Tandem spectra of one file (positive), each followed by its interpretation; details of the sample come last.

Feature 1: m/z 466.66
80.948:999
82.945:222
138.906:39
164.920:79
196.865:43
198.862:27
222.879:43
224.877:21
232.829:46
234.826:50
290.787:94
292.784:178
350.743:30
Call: Reads as inorganic or metal-containing ion. (p = 0.80). RT 0.8 min.

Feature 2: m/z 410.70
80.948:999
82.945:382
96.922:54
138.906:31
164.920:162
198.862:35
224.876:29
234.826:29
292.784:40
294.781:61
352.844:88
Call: Reads as inorganic or metal-containing ion. (p = 0.80). RT 0.8 min.

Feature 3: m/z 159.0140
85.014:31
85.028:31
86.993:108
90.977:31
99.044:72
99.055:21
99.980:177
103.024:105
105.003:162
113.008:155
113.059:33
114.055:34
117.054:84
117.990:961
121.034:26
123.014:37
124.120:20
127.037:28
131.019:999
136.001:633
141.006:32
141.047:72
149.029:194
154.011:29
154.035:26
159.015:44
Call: No confident formula. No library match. RT 0.9 min.

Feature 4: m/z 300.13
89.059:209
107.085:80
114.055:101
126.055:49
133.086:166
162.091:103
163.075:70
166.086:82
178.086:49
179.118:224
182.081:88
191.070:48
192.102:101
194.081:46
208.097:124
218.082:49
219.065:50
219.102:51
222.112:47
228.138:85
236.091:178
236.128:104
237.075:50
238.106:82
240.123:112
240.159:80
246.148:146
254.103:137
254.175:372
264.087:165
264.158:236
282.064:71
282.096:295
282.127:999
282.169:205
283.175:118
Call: Low-mass fragments fit 166.086 C9H12NO2+, 114.055 C5H8NO2+, 107.085 C8H11+, 89.059 C4H9O2+. No confident formula. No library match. RT 2.0 min.

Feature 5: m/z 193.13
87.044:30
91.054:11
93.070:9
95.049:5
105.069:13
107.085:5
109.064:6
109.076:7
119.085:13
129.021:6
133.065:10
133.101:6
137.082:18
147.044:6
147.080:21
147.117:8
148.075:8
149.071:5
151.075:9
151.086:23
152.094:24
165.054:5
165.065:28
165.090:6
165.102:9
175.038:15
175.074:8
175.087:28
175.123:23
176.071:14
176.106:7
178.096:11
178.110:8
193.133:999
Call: No confident formula. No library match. RT 2.5 min.

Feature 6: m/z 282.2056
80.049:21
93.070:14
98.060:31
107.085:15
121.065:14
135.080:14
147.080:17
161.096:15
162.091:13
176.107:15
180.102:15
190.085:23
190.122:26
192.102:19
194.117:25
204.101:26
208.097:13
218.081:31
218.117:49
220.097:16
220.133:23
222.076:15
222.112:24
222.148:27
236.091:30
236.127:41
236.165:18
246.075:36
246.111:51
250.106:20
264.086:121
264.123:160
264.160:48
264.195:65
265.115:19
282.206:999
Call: Low-mass fragments fit 121.065 C8H9O+, 107.085 C8H11+, 98.060 C5H8NO+, 93.070 C7H9+, 80.049 C5H6N+. No confident formula. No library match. RT 3.2 min.

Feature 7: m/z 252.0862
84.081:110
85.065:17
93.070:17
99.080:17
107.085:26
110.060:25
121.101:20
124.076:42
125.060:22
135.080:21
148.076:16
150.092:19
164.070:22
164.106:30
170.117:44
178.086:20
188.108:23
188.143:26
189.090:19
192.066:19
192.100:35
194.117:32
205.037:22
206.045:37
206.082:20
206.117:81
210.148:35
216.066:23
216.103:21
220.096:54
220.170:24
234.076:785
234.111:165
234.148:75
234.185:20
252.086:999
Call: Low-mass fragments fit 124.076 C7H10NO+, 84.081 C5H10N+. No confident formula. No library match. RT 4.3 min.

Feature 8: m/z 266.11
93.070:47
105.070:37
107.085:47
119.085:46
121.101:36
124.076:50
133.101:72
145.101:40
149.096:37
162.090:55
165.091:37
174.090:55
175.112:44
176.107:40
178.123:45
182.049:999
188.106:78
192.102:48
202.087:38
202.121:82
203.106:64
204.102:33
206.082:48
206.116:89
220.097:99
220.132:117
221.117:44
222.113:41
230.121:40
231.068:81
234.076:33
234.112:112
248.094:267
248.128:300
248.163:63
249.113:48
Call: Low-mass fragments fit 124.076 C7H10NO+. No confident formula. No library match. RT 4.7 min.

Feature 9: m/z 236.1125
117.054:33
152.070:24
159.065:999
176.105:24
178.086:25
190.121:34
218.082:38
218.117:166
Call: Low-mass fragments fit 159.065 C7H11O4+. No confident formula. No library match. RT 5.3 min.

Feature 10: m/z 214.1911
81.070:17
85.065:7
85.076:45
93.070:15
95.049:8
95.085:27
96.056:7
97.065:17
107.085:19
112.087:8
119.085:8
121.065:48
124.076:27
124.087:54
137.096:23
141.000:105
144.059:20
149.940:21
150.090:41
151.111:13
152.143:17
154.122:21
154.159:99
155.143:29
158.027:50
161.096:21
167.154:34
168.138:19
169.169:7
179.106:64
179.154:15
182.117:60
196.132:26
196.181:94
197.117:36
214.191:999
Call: Low-mass fragments fit 169.169 C10H21N2+, 168.138 C10H18NO+, 167.154 C10H19N2+, 155.143 C10H19O+, 154.159 C10H20N+, 154.122 C9H16NO+, 152.143 C10H18N+, 112.087 C5H10N3+, 97.065 C6H9O+, 95.085 C7H11+, 85.076 C4H9N2+, 85.065 C5H9O+, 81.070 C6H9+. No confident formula. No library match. RT 5.4 min.

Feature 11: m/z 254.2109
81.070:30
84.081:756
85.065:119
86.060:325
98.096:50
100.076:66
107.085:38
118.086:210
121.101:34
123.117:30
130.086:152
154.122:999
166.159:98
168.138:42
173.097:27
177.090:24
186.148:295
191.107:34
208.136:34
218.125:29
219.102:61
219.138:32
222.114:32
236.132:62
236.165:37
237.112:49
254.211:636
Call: Low-mass fragments fit 166.159 C11H20N+, 154.122 C9H16NO+, 130.086 C6H12NO2+, 118.086 C5H12NO2+, 100.076 C5H10NO+, 98.096 C6H12N+, 86.060 C4H8NO+, 85.065 C5H9O+, 84.081 C5H10N+. No confident formula. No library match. RT 6.1 min.

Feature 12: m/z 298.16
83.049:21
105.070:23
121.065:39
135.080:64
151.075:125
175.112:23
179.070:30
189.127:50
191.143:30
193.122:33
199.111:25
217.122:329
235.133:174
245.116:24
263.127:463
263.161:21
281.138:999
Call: Low-mass fragments fit 151.075 C9H11O2+, 135.080 C9H11O+. No confident formula. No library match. RT 6.3 min.

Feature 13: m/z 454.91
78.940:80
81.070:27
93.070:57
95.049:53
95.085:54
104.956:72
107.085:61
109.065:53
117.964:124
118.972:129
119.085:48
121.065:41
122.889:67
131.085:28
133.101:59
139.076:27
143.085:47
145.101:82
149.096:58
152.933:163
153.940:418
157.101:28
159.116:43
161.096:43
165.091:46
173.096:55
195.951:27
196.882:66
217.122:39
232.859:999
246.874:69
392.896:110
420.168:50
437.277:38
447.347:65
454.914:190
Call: Low-mass fragments fit 149.096 C10H13O+, 109.065 C7H9O+, 107.085 C8H11+, 95.085 C7H11+, 95.049 C6H7O+, 93.070 C7H9+. No confident formula. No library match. RT 6.5 min.

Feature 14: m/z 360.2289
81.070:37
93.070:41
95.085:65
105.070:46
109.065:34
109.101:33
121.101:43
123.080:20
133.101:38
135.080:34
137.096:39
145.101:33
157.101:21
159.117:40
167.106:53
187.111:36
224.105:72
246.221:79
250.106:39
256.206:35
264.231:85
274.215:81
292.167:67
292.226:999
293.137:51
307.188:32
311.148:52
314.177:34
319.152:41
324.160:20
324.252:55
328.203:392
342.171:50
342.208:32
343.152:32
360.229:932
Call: Low-mass fragments fit 95.085 C7H11+. No confident formula. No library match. RT 6.9 min.

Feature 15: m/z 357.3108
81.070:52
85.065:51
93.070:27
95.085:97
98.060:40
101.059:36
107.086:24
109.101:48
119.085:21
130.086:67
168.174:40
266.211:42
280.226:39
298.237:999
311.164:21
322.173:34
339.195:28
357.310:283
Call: Low-mass fragments fit 130.086 C6H12NO2+, 95.085 C7H11+, 85.065 C5H9O+, 81.070 C6H9+. No confident formula. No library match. RT 7.1 min.

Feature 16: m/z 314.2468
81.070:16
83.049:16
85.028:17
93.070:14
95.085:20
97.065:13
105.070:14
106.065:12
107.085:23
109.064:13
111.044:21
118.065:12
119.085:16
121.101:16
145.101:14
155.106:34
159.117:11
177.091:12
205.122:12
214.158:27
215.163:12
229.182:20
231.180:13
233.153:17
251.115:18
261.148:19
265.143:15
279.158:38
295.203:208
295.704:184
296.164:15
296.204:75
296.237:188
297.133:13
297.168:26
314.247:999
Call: Low-mass fragments fit 159.117 C12H15+, 121.101 C9H13+, 119.085 C9H11+, 118.065 C8H8N+, 111.044 C6H7O2+, 109.064 C7H9O+, 107.085 C8H11+, 106.065 C7H8N+, 105.070 C8H9+, 97.065 C6H9O+, 95.085 C7H11+, 93.070 C7H9+, 85.028 C4H5O2+, 83.049 C5H7O+, 81.070 C6H9+. No confident formula. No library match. RT 7.4 min.
